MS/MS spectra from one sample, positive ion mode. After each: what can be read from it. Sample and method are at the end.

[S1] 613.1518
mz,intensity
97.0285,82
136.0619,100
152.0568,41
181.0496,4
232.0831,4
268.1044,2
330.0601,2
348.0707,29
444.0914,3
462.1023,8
Likely formula C20H25N10O11P ([M+H]+, ion C20H26N10O11P+). Estimated probability 0.98. Retention time: 26 s.
Peak assignments: 97.0285: C5H5O2+ | 136.0619: C5H6N5+ | 152.0568: C5H6N5O+ | 232.0831: C10H10N5O2+
Ranked candidates for C20H25N10O11P [M+H]+: 0.14 Nc1nc2c(ncn2C2OC(CO)C(OP(=O)(O)OCC3OC(n4cnc5c(N)ncnc54)C(O)C3O)C2O)c(=O)[nH]1 | 0.10 Nc1nc2c(ncn2C2OC(CO)C(O)C2OP(=O)(O)OCC2OC(n3cnc4c(N)ncnc43)C(O)C2O)c(=O)[nH]1 | 0.08 Nc1nc2c(ncn2C2OC(COP(=O)(O)OC3C(CO)OC(n4cnc5c(N)ncnc54)C3O)C(O)C2O)c(=O)[nH]1 | 0.68 none of these

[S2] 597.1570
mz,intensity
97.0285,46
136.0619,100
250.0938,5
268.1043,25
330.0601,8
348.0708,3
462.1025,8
[M+H]+ of C20H25N10O10P; a weak lead is Nc1ncnc2c1ncn2C1OC(COP(=O)(O)OC2C(CO)OC(n3cnc4c(N)ncnc43)C2O)C(O)C1O or something close to it. Likely class: Purine nucleotides. Estimated probability 0.52. Retention time: 28 s.
Peak assignments: 97.0285: C5H5O2+ | 136.0619: C5H6N5+ | 250.0938: C10H12N5O3+ | 268.1043: C10H14N5O4+
Ranked candidates for C20H25N10O10P [M+H]+: 0.32 Nc1ncnc2c1ncn2C1OC(COP(=O)(O)OC2C(CO)OC(n3cnc4c(N)ncnc43)C2O)C(O)C1O | 0.10 Nc1ncnc2c1ncn2C1OC(COP(=O)(O)OC2C(O)C(CO)OC2n2cnc3c(N)ncnc32)C(O)C1O | 0.04 Nc1ncnc2c1ncn2C1OC(COP(=O)(O)OCC2OC(n3cnc4c(N)ncnc43)C(O)C2O)C(O)C1O | 0.04 COC1OC(n2cnc3c(N)ncnc32)C(O)C1OP(=O)(O)OCC1OC(n2cnc3c(N)ncnc32)C(O)C1O | 0.50 none of these

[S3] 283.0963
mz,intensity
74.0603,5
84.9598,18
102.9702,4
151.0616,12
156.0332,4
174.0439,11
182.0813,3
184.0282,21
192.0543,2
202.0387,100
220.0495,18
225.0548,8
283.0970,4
Reads as calcium adduct ion (CaC11H19N2O4+). Estimated probability 0.77. Retention time: 32 s.

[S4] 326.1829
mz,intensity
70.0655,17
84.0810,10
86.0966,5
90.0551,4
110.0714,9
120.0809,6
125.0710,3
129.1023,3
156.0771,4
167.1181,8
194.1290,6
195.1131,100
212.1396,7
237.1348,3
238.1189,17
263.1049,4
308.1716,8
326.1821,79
Likely formula C14H23N5O4 ([M+H]+, ion C14H24N5O4+). Likely class: Carboxylic acids and derivatives. Estimated probability 0.86. Retention time: 33 s.
Peak assignments: 70.0655: C4H8N+ | 84.0810: C5H10N+ | 86.0966: C5H12N+ | 110.0714: C5H8N3+ | 120.0809: C8H10N+ | 156.0771: C6H10N3O2+ loss of C8H14N2O2 | 167.1181: C9H15N2O+ loss of C5H9N3O3 | 194.1290: C10H16N3O+ loss of C4H8N2O3 | 195.1131: C10H15N2O2+ loss of C4H9N3O2 | 212.1396: C10H18N3O2+ loss of C4H6N2O2 | 238.1189: C11H16N3O3+ loss of C3H8N2O | 308.1716: C14H22N5O3+ loss of H2O | 326.1821: C14H24N5O4+ precursor

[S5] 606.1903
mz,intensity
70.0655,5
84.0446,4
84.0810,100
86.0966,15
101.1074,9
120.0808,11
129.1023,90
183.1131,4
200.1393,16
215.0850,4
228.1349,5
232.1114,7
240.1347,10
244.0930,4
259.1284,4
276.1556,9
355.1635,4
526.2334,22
Best ion formula, uncertain: C23H36N5O10S2+. Estimated probability 0.78. Retention time: 34 s.
Peak assignments: 70.0655: C4H8N+ | 84.0810: C5H10N+ | 86.0966: C5H12N+ | 101.1074: C5H13N2+ | 120.0808: C8H10N+ | 129.1023: C6H13N2O+ | 183.1131: C9H15N2O2+ | 200.1393: C9H18N3O2+ | 228.1349: C10H18N3O3+ | 240.1347: C11H18N3O3+ | 259.1284: C11H19N2O5+ | 526.2334: C23H36N5O7S+ loss of SO3

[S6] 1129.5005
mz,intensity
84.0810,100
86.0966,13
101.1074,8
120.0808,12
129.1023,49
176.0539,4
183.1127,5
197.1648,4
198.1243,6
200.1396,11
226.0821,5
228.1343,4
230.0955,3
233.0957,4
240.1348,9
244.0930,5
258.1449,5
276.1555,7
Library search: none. No formula scored well. By mass alone: 129.1023 C6H13N2O+, 120.0808 C8H10N+, 101.1074 C5H13N2+, 86.0966 C5H12N+, 84.0810 C5H10N+. Commonly read as 84.0810 (lysine or pipecolate immonium), though other structures fit. Retention time: 36 s.

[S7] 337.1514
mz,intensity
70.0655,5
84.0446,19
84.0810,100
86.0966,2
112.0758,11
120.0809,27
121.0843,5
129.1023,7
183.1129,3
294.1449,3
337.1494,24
Best ion formula, uncertain: C15H21N4O5+. Another ion of the same compound would help confirm this. Estimated probability 0.79. Retention time: 39 s.
Peak assignments: 70.0655: C4H8N+ | 84.0446: C4H6NO+ | 84.0810: C5H10N+ | 112.0758: C6H10NO+ | 120.0809: C8H10N+ | 129.1023: C6H13N2O+ | 337.1494: C15H21N4O5+ precursor

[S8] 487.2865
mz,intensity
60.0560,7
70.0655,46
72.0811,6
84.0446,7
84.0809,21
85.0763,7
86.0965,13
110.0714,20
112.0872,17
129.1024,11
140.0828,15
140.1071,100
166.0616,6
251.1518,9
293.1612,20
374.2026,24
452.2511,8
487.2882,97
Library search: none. Tentative formulas, best first: C21H39N6O7+ 0.14. By mass alone: 140.1071 C8H14NO+, 129.1024 C6H13N2O+, 112.0872 C5H10N3+, 110.0714 C5H8N3+, 86.0965 C5H12N+, 85.0763 C4H9N2+, 84.0809 C5H10N+, 84.0446 C4H6NO+, 72.0811 C4H10N+, 70.0655 C4H8N+. Commonly read as 110.0714 (histidine immonium), 84.0809 (lysine or pipecolate immonium), 70.0655 (proline immonium), though other structures fit. Retention time: 42 s.

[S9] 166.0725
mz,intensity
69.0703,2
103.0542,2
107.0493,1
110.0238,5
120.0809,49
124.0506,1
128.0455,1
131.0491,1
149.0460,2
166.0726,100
Best ion formula, uncertain: C6H8N5O+. Retention time: 44 s.

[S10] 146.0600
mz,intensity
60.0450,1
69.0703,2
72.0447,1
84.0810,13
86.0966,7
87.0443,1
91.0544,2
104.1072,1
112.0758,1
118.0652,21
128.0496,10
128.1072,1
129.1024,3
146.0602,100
The ion is C9H8NO+. This scan alone may not settle the call. Estimated probability 0.95. Retention time: 44 s.
Peak assignments: 91.0544: C7H7+ loss of C2HNO | 118.0652: C8H8N+ loss of CO | 128.0496: C9H6N+ loss of H2O | 146.0602: C9H8NO+ precursor

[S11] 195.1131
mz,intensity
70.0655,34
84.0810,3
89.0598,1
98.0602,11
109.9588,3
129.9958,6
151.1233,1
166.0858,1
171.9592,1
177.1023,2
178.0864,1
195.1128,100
[M+H]+ of C10H14N2O2; a weak lead is O=C1C2CCCN2C(=O)C2CCCN12 or something close to it. Estimated probability 0.50. Retention time: 51 s.
Peak assignments: 70.0655: C4H8N+ loss of C6H7NO2 | 84.0810: C5H10N+ loss of C5H5NO2 | 98.0602: C5H8NO+ loss of C5H7NO | 177.1023: C10H13N2O+ loss of H2O | 178.0864: C10H12NO2+ loss of NH3 | 195.1128: C10H15N2O2+ precursor
Ranked candidates for C10H14N2O2 [M+H]+: 0.50 O=C1C2CCCN2C(=O)C2CCCN12 | 0.03 C=CCC1NC(=O)C2CCCN2C1=O | 0.47 none of these

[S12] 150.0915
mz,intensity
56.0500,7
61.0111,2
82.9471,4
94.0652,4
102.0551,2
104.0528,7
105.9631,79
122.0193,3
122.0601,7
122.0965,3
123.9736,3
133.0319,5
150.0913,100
Best ion formula, uncertain: C9H12NO+. Retention time: 53 s.

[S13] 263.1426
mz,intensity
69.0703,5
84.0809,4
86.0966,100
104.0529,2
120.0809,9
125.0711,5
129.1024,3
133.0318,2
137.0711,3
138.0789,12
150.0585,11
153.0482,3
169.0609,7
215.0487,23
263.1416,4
Best ion formula, uncertain: C11H23N2O3S+. The call may need more than this one scan. Estimated probability 0.78. Retention time: 55 s.
Peak assignments: 69.0703: C5H9+ loss of C6H14N2O3S | 86.0966: C5H12N+ loss of C6H11NO3S | 120.0809: C8H10N+ loss of C3H13NO3S | 125.0711: C6H9N2O+ loss of C5H14O2S | 138.0789: C7H10N2O+• | 150.0585: C5H12NO2S+ loss of C6H11NO | 263.1416: C11H23N2O3S+ precursor
Ranked candidates for C11H22N2O3S [M+H]+: 0.30 methionylisoleucine, CCC(C)C(NC(=O)C(N)CCSC)C(=O)O | 0.13 Met-Leu, CSCCC(N)C(=O)NC(CC(C)C)C(=O)O | 0.57 none of these

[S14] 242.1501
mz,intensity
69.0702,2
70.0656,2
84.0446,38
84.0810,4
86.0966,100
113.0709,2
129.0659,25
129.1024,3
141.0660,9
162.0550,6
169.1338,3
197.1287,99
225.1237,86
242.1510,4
[M+H]+ of C11H19N3O3; a weak lead is CC(C)CC1NC(=O)C(CCC(N)=O)NC1=O or something close to it. Estimated probability 0.64. Retention time: 58 s.
Peak assignments: 84.0446: C4H6NO+ loss of C7H14N2O2 | 86.0966: C5H12N+ loss of C6H8N2O3 | 129.0659: C5H9N2O2+ loss of C6H11NO | 141.0660: C6H9N2O2+ loss of C5H11NO | 197.1287: C10H17N2O2+ loss of CH3NO | 225.1237: C11H17N2O3+ loss of NH3 | 242.1510: C11H20N3O3+ precursor
Ranked candidates for C11H19N3O3 [M+H]+: 0.64 CC(C)CC1NC(=O)C(CCC(N)=O)NC1=O | 0.03 3-(5-butan-2-yl-3,6-dioxopiperazin-2-yl)propanamide, CCC(C)C1NC(=O)C(CCC(N)=O)NC1=O (in silico) | 0.33 none of these

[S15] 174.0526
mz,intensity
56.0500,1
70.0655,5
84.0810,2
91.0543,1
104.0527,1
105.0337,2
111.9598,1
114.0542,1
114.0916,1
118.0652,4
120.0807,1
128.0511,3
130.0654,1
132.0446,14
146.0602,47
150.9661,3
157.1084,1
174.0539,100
The ion is C8H9NNaO2+. Another ion of the same compound would help confirm this. Retention time: 62 s.

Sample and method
Species named by the depositors: Bacteria
Mass spectrometer: Q Exactive
This injection: treatment: iron added; strain: JB182
Title: Cheese culture extracts 20190516
